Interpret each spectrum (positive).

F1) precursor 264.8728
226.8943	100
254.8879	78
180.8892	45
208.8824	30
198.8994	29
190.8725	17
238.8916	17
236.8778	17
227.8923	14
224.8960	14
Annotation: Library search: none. No formula scored well. Precursor loses CO to 236.8778, C2H2O3 to 190.8725. It comes off at 10.3 min.

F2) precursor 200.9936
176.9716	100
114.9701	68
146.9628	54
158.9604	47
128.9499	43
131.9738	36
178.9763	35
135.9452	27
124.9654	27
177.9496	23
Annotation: Reads as inorganic or metal-containing ion. (p = 0.80). It comes off at 10.5 min.

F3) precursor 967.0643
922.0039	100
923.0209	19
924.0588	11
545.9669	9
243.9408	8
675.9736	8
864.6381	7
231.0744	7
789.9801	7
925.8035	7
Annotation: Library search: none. No formula scored well. Precursor loses HNCO to 924.0588, C2H7N to 922.0039. It comes off at 10.6 min.

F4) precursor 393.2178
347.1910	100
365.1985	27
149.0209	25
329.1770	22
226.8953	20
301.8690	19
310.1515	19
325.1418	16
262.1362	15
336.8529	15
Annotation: Ion formula probably C24H29N2O3+. Some main peaks are unassigned, so the spectrum may be mixed. It comes off at 10.9 min.

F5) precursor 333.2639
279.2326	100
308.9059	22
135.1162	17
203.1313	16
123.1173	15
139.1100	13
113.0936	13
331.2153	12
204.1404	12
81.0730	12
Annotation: Ion C18H37O5+, likely [M+H]+ of C18H36O5; structure open. (p = 0.81). It comes off at 11.6 min.
Peaks:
  123.1173: C9H15+
  135.1162: C10H15+
  279.2326: C18H31O2+ (loss of 3 H2O)

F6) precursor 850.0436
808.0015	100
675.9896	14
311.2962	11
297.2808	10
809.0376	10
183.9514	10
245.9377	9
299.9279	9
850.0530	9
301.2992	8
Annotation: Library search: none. No formula scored well. It comes off at 11.8 min.

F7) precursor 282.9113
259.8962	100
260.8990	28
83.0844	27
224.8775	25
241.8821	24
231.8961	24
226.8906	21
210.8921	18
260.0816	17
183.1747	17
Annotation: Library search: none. No formula scored well. It comes off at 12.3 min.

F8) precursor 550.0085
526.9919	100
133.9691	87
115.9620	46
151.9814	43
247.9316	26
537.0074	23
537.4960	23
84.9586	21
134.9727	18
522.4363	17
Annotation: Reads as inorganic or metal-containing ion. A better scan would help confirm this. (p = 0.67). It comes off at 12.5 min.

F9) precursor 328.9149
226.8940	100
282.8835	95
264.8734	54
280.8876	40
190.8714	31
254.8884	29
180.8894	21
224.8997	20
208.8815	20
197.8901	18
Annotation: Reads as inorganic or metal-containing ion. (p = 0.80). It comes off at 12.6 min.

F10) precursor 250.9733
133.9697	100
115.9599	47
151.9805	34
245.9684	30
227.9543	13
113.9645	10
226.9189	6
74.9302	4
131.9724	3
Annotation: Reads as inorganic or metal-containing ion. (p = 0.80). It comes off at 12.6 min.

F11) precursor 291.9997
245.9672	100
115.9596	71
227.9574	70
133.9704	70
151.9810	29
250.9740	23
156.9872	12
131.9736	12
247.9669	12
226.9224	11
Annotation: Reads as inorganic or metal-containing ion. (p = 0.80). It comes off at 12.8 min.

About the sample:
Instrument: maXis
Run type: blank
Study: AMG 500 09202016
